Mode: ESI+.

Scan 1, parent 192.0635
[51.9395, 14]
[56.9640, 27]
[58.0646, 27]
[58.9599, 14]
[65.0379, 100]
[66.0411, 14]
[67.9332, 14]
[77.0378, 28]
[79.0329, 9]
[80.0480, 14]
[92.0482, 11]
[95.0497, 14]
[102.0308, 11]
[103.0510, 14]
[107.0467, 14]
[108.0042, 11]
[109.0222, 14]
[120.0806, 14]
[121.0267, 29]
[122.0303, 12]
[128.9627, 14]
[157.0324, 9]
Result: Ion C10H10NO3+, likely [M+H]+ of C10H9NO3; structure open. Estimated probability 0.80. Retention time: 210 s.
Assigned peaks: 121.0267: C7H5O2+; 120.0806: C8H10N+; 92.0482: C6H6N+; 80.0480: C5H6N+; 77.0378: C6H5+; 65.0379: C5H5+

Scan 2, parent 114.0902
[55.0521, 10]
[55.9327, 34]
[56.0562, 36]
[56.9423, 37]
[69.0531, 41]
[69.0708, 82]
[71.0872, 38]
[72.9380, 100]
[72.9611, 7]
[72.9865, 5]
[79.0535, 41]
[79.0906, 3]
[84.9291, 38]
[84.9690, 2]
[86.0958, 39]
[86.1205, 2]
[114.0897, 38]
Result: Ion C6H12NO+, likely [M+H]+ of C6H11NO; structure open. Much of the strong signal is not assigned to this ion. Retention time: 212 s.

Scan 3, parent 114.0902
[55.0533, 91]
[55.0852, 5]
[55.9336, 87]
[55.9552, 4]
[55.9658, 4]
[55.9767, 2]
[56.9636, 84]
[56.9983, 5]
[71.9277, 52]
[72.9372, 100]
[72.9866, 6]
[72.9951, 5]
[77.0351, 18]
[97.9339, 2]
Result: Composition C6H12NO+; not identified further. This scan alone may not settle the call. Much of the strong signal is not assigned to this ion. Retention time: 213 s.

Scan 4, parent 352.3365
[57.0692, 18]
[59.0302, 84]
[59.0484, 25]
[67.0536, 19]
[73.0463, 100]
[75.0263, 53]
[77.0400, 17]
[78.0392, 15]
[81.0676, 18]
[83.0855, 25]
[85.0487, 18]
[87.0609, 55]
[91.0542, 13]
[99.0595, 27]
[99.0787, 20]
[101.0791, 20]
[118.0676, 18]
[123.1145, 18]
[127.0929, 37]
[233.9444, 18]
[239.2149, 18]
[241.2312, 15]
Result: Small ions: 91.0542 C7H7+, 83.0855 C6H11+, 67.0536 C5H7+, 59.0484 C3H7O+, 57.0692 C4H9+. Retention time: 213 s.

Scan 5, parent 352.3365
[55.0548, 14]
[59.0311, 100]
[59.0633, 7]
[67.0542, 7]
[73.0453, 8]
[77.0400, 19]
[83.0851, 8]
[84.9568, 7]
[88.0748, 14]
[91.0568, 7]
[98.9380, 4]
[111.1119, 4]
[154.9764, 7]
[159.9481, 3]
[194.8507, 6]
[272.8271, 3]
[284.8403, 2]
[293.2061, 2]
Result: Small ions: 88.0748 C4H10NO+, 83.0851 C6H11+, 67.0542 C5H7+, 55.0548 C4H7+. Retention time: 214 s.

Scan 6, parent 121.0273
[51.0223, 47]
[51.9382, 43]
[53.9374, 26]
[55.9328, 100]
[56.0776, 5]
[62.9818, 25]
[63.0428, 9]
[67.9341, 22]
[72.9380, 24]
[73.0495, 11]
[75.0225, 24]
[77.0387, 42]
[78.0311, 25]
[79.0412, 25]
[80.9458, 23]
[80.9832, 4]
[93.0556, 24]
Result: Ion formula probably C7H5O2+. Much of the strong signal is not assigned to this ion. Retention time: 216 s.

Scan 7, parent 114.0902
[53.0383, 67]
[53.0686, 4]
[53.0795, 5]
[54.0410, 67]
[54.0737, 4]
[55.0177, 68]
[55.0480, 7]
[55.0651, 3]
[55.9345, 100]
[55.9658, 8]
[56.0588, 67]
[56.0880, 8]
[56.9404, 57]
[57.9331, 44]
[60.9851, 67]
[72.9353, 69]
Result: Composition C6H12NO+; not identified further. Much of the strong signal is not assigned to this ion. Retention time: 219 s.

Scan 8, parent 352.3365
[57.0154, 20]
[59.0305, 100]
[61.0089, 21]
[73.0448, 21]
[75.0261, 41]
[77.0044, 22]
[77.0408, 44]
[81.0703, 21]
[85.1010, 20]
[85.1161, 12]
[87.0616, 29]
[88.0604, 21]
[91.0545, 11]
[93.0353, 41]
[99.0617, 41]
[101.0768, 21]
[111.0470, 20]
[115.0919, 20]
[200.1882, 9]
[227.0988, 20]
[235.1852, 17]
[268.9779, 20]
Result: Small ions: 91.0545 C7H7+, 85.1010 C6H13+, 81.0703 C6H9+. Retention time: 219 s.

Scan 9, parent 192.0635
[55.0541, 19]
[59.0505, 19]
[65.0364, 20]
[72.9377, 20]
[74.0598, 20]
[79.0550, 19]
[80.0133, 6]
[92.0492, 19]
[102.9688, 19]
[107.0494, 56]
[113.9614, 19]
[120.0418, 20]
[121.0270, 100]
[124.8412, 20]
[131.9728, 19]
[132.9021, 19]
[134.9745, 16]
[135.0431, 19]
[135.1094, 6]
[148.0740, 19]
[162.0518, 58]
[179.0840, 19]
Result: Ion formula probably C10H10NO3+. Retention time: 221 s.

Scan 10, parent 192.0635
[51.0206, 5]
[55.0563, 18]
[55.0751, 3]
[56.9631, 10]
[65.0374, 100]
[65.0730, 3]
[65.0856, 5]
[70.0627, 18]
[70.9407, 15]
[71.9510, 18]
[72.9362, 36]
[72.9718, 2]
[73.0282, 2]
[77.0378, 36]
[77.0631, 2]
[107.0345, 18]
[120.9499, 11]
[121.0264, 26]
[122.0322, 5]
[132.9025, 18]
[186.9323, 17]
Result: Ion formula probably C10H10NO3+. This scan alone may not settle the call. Retention time: 222 s.

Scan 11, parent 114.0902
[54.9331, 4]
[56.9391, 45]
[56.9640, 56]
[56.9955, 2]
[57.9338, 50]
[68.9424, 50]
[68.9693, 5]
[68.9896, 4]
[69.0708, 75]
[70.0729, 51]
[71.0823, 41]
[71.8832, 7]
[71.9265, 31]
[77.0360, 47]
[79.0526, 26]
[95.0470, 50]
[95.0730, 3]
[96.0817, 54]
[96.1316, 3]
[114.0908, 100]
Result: Composition C6H12NO+; not identified further. Much of the strong signal is not assigned to this ion. Retention time: 224 s.

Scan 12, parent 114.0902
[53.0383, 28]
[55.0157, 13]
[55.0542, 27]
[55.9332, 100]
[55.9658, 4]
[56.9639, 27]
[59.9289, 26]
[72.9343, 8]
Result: Ion formula probably C6H12NO+. This scan alone may not settle the call. Much of the strong signal is not assigned to this ion. Retention time: 225 s.

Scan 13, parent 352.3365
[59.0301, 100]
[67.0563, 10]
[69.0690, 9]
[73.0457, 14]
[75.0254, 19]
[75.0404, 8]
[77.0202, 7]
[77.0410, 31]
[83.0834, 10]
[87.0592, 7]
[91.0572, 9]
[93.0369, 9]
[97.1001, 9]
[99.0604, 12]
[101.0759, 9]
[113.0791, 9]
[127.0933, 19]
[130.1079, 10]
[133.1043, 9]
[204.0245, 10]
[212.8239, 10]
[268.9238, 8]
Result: Small ions: 97.1001 C7H13+, 69.0690 C5H9+. Retention time: 225 s.

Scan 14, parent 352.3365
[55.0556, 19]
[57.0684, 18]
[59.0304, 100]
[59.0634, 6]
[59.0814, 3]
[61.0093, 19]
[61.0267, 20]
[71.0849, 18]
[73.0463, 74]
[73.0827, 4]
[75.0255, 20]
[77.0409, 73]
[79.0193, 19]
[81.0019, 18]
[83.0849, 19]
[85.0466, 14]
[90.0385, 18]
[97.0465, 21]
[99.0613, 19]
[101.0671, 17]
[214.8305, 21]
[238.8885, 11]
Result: Small ions: 83.0849 C6H11+, 71.0849 C5H11+, 57.0684 C4H9+. Retention time: 226 s.

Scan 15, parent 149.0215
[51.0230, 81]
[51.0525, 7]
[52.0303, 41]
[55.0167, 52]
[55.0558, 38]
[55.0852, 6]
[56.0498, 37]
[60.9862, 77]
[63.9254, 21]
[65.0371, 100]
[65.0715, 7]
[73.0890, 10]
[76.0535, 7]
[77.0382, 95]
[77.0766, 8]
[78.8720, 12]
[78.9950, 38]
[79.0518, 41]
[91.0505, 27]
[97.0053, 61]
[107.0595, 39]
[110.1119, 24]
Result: Ion formula probably C8H5O3+. This scan alone may not settle the call. Much of the strong signal is not assigned to this ion. Retention time: 229 s.

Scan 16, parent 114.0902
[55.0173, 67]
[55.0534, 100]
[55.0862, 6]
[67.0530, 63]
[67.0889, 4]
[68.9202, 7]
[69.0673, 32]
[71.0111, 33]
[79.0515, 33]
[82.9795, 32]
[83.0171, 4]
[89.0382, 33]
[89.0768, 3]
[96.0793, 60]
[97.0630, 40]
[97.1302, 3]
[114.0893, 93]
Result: Ion C6H12NO+, likely [M+H]+ of C6H11NO; structure open. Estimated probability 0.83. Retention time: 231 s.
Assigned peaks: 114.0893: precursor; 97.0630: C6H9O+; 96.0793: C6H10N+; 67.0530: C5H7+; 55.0534: C4H7+; 55.0173: C3H3O+
Chance of each structure for C6H11NO [M+H]+: Caprolactam, OC1=NCCCCC1 (0.11); 1-azaspiro[3.3]heptan-3-ol, OC1CNC12CCC2 (0.04); none of these (0.85)

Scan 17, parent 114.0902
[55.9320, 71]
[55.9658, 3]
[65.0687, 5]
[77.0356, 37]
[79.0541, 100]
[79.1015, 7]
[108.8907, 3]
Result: Composition C6H12NO+; not identified further. Much of the strong signal is not assigned to this ion. Retention time: 231 s.

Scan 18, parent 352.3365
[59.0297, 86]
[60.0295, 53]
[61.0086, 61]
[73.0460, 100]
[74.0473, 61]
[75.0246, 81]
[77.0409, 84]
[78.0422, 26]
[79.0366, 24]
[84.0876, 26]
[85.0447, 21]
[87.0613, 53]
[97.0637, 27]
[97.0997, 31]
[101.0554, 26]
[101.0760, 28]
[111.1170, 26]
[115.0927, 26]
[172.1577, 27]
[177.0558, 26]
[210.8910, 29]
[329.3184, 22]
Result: Small ions: 97.0997 C7H13+. Retention time: 232 s.

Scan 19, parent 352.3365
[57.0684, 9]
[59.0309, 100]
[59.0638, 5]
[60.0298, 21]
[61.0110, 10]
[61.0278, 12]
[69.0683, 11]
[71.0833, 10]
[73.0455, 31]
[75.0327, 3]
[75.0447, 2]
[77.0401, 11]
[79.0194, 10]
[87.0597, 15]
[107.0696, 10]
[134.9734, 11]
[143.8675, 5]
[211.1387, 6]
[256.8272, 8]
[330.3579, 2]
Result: Small ions: 107.0696 C4H11O3+, 69.0683 C5H9+, 61.0278 C2H5O2+, 57.0684 C4H9+. Retention time: 232 s.

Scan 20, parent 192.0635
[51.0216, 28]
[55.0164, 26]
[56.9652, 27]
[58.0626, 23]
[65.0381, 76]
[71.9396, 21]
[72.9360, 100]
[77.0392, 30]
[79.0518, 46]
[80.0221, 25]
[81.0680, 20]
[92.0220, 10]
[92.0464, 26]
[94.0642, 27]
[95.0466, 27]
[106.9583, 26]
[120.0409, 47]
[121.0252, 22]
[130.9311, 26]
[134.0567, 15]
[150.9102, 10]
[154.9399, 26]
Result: Composition C10H10NO3+; not identified further. This scan alone may not settle the call. Much of the strong signal is not assigned to this ion. Retention time: 235 s.

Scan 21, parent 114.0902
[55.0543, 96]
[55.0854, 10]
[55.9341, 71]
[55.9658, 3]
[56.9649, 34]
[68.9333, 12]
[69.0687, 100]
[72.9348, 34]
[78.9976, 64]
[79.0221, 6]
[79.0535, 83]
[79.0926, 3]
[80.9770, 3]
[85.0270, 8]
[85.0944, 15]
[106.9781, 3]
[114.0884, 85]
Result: Precursor loses H2O + NH3 to 79.0535, CH3NO to 69.0687. Small ions: 69.0687 C5H9+, 55.0543 C4H7+. Tentative formulas, best first: C6H12NO+ (35% of fragment height). Retention time: 237 s.

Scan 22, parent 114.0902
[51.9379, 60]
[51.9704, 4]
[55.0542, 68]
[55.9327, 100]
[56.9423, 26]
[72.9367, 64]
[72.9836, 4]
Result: Composition C6H12NO+; not identified further. This scan alone may not settle the call. Much of the strong signal is not assigned to this ion. Retention time: 237 s.

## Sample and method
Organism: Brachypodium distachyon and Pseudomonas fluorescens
Instrument: 6520 Quadrupole Time-of-Flight LC/MS
Sample metadata: strain: Bd21 and SBW25; material: plant growth solution
Data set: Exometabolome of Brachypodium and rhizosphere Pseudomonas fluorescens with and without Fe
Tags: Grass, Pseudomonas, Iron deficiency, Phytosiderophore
